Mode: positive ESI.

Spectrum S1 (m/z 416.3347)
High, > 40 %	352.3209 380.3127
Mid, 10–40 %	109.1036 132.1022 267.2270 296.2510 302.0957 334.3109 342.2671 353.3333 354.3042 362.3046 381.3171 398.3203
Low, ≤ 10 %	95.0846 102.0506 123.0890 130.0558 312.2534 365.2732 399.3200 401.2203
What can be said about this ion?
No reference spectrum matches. Ranked ion formulas (unconfirmed): C23H46NO5+, score 0.84. The first would be C23H45NO5 as [M+H]+. If C23H46NO5+: main product ions: 398.3203 C23H44NO4+, 380.3127 C23H42NO3+, 362.3046 C23H40NO2+, 352.3209 C22H42NO2+, 334.3109 C22H40NO+, 312.2534 C18H34NO3+, 132.1022 C6H14NO2+, 95.0846 C7H11+. Mass differences fit H2O to 398.3203, 2 H2O to 380.3127. Elutes at 1141 s.

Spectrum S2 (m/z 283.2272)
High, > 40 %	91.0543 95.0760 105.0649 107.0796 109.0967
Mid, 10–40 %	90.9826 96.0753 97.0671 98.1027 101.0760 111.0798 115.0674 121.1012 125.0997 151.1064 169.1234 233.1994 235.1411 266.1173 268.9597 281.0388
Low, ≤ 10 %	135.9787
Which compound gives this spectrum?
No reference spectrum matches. Formula: undetermined. By mass alone: 169.1234 C10H17O2+, 121.1012 C9H13+. Elutes at 1174 s.

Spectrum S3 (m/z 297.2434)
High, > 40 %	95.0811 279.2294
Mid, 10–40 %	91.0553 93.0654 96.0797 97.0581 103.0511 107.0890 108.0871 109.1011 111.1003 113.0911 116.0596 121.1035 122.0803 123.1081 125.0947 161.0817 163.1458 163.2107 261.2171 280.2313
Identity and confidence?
Best ion formula, uncertain: C18H33O3+. Some main peaks are unassigned, so the spectrum may be mixed. Elutes at 1135 s.

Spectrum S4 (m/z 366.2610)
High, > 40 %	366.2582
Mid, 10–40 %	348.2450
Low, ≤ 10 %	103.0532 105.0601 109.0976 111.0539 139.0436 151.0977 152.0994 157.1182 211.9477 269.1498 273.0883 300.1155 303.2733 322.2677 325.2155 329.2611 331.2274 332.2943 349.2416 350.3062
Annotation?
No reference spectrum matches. Formula: undetermined. Mass differences fit CO2 to 322.2677. Elutes at 1110 s.

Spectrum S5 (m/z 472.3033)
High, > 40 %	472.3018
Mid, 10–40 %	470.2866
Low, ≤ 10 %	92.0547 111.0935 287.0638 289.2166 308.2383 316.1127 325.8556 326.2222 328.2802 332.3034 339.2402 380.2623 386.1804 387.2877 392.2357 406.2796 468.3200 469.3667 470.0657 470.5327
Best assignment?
Best ion formula, uncertain: C26H43NNaO5+. This ion alone may not settle the call. Elutes at 1146 s.

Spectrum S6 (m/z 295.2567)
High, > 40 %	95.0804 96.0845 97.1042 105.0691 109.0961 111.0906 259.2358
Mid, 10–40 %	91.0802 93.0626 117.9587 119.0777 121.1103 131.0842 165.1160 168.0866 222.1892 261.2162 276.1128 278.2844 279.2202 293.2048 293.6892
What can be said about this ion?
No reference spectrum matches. Formula: undetermined. Mass differences fit 2 H2O to 259.2358. Elutes at 1159 s.

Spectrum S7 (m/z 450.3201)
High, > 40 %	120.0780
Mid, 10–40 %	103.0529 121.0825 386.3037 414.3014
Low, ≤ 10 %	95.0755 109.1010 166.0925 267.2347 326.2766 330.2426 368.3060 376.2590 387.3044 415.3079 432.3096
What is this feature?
Likely formula C26H43NO5 ([M+H]+, ion C26H44NO5+). Likely class: Carboxylic acids and derivatives. Elutes at 1146 s.
Peak formulas, by exact mass: 103.0529: C8H7+ | 109.1010: C8H13+ | 330.2426: C21H32NO2+ | 386.3037: C25H40NO2+ (loss of CH2O2 + H2O) | 414.3014: C26H40NO3+ (loss of 2 H2O) | 432.3096: C26H42NO4+ (loss of H2O)

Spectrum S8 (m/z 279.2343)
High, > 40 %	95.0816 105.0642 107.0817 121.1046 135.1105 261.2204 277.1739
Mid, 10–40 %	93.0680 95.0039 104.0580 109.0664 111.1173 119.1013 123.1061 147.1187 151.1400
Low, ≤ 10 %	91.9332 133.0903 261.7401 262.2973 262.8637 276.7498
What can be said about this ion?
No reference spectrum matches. Formula: undetermined. Mass differences fit H2O to 261.2204. By mass alone: 135.1105 C5H15N2O2+, 111.1173 C8H15+. Elutes at 1134 s.

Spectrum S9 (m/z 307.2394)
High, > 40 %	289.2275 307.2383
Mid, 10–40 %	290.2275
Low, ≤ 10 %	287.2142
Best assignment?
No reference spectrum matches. Ranked ion formulas (unconfirmed): C18H31N2O2+, score 0.62. The first would be C18H30N2O2 as [M+H]+. Mass differences fit H2O to 289.2275. Elutes at 1173 s.

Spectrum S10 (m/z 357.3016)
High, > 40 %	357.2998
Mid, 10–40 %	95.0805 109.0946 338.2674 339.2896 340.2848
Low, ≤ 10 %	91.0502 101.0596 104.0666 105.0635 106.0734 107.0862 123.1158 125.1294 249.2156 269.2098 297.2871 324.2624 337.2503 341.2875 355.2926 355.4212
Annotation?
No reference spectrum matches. Formula: undetermined. Mass differences fit H2O to 339.2896. By mass alone: 107.0862 C8H11+, 105.0635 C3H9N2O2+. Elutes at 1131 s.

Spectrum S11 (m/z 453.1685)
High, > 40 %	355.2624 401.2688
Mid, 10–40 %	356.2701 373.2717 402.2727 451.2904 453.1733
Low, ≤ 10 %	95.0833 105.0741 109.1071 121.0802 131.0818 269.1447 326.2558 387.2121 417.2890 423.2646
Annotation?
Best ion formula, uncertain: C24H30KO6+. This ion alone may not settle the call. Some main peaks are unassigned, so the spectrum may be mixed. Elutes at 1168 s.

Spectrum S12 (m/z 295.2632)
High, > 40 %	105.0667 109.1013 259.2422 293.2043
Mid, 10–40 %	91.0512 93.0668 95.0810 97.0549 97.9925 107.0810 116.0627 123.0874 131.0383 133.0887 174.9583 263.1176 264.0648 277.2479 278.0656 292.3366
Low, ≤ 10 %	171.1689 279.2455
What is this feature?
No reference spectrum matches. Formula: undetermined. Mass differences fit 2 H2O to 259.2422. By mass alone: 109.1013 C8H13+. Elutes at 1163 s.

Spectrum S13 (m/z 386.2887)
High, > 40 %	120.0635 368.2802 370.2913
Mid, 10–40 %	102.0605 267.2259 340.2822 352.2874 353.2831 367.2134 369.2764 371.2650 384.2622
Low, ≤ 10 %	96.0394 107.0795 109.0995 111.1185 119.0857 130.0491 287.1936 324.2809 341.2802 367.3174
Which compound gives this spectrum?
Best ion formula, uncertain: C21H40NO5+. Elutes at 1178 s.
Peak formulas, by exact mass: 109.0995: C8H13+ | 119.0857: C9H11+ | 120.0635: C4H10NO3+ | 130.0491: C5H8NO3+ | 340.2822: C20H38NO3+ (loss of CH2O2) | 368.2802: C21H38NO4+ (loss of H2O)

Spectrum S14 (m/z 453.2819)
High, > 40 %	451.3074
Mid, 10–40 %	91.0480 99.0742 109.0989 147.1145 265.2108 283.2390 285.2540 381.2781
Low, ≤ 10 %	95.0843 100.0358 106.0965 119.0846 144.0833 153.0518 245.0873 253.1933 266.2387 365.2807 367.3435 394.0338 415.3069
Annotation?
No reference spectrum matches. Formula: undetermined. By mass alone: 106.0965 C3H12N3O+. Elutes at 1115 s.

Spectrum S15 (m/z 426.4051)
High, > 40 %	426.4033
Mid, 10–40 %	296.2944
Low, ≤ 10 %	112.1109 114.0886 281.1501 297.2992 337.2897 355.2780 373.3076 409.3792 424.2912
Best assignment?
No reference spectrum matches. Ranked ion formulas (unconfirmed): C25H52N3O2+, score 0.21. Elutes at 1140 s.

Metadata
Source: Bacteria (unidentified marine isolate)
Acquired on: micrOTOF-Q II
Study design: Marine bacteria isolates were grown in A1 liquid medium and extracted with ethyl acetate for molecular networking. Isolates are annotated with insecticidal and cytotoxic activity and origin.
Extract: ethyl acetate
Medium: A1 liquid medium
Material: bacterial culture extract
Insecticidal activity class: C
Method: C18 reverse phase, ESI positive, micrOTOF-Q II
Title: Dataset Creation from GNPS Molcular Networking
